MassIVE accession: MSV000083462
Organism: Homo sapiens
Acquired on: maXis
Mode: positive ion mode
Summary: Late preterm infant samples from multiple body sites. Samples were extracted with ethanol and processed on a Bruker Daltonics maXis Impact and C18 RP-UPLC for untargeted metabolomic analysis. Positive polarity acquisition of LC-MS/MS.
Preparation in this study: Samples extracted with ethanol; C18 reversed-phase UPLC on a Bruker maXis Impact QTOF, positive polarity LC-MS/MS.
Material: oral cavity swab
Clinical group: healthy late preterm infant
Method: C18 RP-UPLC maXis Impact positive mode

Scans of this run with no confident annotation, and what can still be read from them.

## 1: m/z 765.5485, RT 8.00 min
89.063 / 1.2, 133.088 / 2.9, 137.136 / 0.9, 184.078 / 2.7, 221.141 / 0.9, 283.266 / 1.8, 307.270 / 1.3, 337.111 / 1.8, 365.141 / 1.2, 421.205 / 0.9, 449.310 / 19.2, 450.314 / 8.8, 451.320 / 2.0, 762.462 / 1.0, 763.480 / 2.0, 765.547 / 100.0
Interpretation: Tentative composition C42H79NaO8P+. This ion alone may not settle the call.

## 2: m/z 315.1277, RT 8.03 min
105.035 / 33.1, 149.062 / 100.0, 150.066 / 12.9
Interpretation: Tentative composition C18H19O5+. Much of the strong signal is not assigned to this ion.

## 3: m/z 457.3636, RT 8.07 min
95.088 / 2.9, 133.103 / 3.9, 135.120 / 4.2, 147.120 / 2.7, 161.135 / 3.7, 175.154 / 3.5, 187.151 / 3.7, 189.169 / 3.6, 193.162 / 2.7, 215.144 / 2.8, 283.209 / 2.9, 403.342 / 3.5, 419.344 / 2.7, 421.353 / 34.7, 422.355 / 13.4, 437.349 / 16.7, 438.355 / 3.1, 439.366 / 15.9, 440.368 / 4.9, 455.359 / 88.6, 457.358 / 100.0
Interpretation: Tentative composition C30H47O3+. What was isolated is the M+2 isotope of that ion.

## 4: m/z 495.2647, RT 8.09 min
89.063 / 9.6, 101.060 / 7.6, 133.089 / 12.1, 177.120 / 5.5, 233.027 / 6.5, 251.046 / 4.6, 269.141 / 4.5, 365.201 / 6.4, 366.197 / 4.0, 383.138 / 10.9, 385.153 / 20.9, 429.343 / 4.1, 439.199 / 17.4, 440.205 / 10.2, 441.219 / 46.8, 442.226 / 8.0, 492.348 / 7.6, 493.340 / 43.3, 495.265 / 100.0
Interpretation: Tentative composition C30H40O4P+. This scan alone may not settle the call.

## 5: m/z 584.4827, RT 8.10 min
85.106 / 24.3, 89.062 / 73.7 C4H9O2+, 99.120 / 12.3, 117.095 / 21.0, 131.074 / 15.7, 133.087 / 100.0 C6H13O3+, 177.115 / 63.6, 197.083 / 14.2 C10H13O4+, 197.231 / 14.0, 221.146 / 25.9, 267.162 / 22.1 C15H23O4+, 313.271 / 17.6 C19H37O3+, 327.203 / 12.6 C14H31O8+, 337.114 / 14.6, 365.144 / 13.4, 371.234 / 41.6, 395.212 / 30.2, 483.371 / 18.4, 531.250 / 16.2, 558.029 / 27.9, 567.452 / 39.6 C30H63O9+, 581.308 / 15.7, 581.392 / 14.6
Interpretation: Tentative composition C30H66NO9+. This scan alone may not settle the call.

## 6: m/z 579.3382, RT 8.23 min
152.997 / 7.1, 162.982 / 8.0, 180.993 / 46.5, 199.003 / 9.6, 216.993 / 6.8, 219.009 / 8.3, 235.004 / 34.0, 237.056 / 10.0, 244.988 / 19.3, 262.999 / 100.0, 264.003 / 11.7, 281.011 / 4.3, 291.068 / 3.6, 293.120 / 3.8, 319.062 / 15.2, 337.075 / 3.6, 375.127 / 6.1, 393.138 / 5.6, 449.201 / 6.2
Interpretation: Tentative composition C28H52O10P+. This scan alone may not settle the call.

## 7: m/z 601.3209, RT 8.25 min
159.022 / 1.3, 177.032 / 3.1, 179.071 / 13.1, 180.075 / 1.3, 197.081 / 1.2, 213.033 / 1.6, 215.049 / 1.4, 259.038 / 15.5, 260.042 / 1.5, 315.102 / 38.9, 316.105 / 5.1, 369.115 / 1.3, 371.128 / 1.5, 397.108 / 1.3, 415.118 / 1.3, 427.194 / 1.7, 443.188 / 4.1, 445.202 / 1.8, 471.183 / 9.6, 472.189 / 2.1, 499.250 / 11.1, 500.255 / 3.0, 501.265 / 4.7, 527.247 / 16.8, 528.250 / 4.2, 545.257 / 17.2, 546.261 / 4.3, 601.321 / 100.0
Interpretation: Tentative composition C28H51NaO10P+. This scan alone may not settle the call.

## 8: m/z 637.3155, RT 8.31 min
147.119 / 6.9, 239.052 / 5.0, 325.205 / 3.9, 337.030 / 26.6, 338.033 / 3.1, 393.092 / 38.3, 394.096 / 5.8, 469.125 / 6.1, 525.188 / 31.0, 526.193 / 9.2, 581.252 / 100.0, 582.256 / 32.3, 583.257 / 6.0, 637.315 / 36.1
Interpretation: Losses from the precursor: C4H8 to 581.252. Candidate ion formulas, none certain: C29H49O15+ (98% of fragment height).

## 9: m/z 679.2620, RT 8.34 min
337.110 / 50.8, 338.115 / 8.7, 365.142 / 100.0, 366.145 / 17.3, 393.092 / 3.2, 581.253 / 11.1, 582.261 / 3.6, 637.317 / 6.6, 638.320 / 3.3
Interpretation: Candidate ion formulas, none certain: C33H43O15+ (77% of fragment height).

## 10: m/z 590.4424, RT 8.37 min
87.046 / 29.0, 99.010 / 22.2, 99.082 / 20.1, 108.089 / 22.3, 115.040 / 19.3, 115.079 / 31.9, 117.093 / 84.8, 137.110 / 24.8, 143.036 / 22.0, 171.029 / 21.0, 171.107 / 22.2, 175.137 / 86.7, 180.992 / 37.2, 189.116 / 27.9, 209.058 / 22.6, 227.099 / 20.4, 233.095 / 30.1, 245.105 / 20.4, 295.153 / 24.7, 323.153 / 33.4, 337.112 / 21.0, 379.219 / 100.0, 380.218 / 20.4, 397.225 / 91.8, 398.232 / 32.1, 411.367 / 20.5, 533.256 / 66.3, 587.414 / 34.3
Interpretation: Small ions: 99.010 C4H3O3+, 87.046 C4H7O2+.

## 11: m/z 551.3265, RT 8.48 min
89.060 / 3.9, 223.063 / 5.1, 225.044 / 4.9, 285.013 / 6.2, 337.113 / 5.9, 338.111 / 7.1, 355.079 / 6.4, 449.257 / 5.5, 450.272 / 3.6, 451.275 / 7.3, 477.257 / 10.1 C29H34FN2O3+, 495.265 / 6.8 C29H36FN2O4+, 519.311 / 4.1, 548.357 / 4.3, 548.923 / 4.2, 549.309 / 6.0, 549.399 / 5.6, 551.329 / 100.0 C33H44FN2O4+ precursor
Interpretation: Tentative composition C33H44FN2O4+. This scan alone may not settle the call.
Possible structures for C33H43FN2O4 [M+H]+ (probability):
0.27 Cc1nc2c(cc(C3CCC(C)(C)CC3)n2C)c(-c2cc(F)c3c(c2C)CCCO3)c1C(OC(C)(C)C)C(=O)O
0.73 something else

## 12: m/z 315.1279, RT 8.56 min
105.035 / 37.6 C7H5O+, 106.036 / 3.4, 149.062 / 100.0 C9H9O2+, 150.066 / 11.6
Interpretation: [M+H]+ of C18H18O5; probably Diethylene glycol dibenzoate, O=C(OCCOCCOC(=O)c1ccccc1)c1ccccc1 or a near isomer.
Possible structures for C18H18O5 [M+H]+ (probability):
0.42 Diethylene glycol dibenzoate, O=C(OCCOCCOC(=O)c1ccccc1)c1ccccc1
0.58 something else

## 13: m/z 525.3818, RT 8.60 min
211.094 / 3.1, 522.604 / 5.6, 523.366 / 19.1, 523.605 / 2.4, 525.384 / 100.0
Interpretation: Tentative composition C28H54NaO7+. This scan alone may not settle the call.

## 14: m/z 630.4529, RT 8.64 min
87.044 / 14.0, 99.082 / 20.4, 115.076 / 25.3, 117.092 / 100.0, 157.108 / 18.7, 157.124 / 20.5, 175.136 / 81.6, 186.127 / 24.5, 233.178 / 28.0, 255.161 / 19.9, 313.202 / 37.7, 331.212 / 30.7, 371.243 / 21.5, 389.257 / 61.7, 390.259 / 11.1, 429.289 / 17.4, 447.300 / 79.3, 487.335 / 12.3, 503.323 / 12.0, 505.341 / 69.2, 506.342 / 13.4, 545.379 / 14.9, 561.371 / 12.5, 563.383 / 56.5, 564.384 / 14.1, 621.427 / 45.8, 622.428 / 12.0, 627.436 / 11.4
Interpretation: Small ions: 87.044 C4H7O2+.

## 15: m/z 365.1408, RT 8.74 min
81.071 / 4.8 C6H9+, 105.034 / 5.5 C7H5O+, 133.101 / 4.1, 145.104 / 7.3 C11H13+, 147.120 / 3.8, 159.120 / 3.5, 161.135 / 3.0, 163.077 / 3.0 C10H11O2+, 243.106 / 10.3, 365.141 / 100.0 C20H22NaO5+ precursor
Interpretation: Tentative composition C20H22NaO5+. This scan alone may not settle the call.

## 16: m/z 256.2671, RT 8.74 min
70.066 / 5.5 C4H8N+, 81.072 / 5.4 C6H9+, 83.085 / 6.4 C6H11+, 84.082 / 18.3 C5H10N+, 238.255 / 18.6 C16H32N+, 256.267 / 100.0 C16H34NO+ precursor
Interpretation: Tentative composition C16H34NO+.

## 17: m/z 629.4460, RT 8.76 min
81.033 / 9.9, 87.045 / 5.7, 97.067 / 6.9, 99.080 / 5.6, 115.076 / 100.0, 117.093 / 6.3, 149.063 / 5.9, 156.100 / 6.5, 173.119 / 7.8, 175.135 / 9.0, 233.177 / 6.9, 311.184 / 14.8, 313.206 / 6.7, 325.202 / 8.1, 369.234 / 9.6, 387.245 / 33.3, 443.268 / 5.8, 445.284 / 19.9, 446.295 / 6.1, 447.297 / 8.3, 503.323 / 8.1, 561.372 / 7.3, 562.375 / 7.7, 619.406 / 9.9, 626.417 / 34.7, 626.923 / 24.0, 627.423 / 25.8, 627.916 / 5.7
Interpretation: Small ions: 97.067 C6H9O+, 87.045 C4H7O2+.

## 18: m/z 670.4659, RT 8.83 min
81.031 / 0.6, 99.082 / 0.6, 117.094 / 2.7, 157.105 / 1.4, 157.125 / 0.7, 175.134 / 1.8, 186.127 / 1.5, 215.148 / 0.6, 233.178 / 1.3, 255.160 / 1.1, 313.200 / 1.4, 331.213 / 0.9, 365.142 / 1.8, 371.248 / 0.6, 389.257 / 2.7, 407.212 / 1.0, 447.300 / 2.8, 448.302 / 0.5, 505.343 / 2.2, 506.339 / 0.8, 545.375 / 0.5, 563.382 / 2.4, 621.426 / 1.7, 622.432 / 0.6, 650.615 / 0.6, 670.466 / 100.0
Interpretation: Small ions: 157.125 C9H17O2+, 99.082 C6H11O+.

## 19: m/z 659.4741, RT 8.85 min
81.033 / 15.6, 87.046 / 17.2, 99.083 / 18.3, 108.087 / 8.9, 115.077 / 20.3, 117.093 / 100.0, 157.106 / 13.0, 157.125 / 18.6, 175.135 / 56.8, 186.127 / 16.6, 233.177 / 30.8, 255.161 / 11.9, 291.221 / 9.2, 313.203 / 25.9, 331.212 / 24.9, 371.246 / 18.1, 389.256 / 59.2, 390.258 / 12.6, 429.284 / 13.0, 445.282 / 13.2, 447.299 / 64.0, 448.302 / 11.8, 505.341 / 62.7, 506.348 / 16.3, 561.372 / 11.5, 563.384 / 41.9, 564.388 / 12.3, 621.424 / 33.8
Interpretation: Small ions: 157.125 C9H17O2+, 99.083 C6H11O+, 87.046 C4H7O2+. Candidate ion formulas, none certain: C36H67O10+ (91% of fragment height).
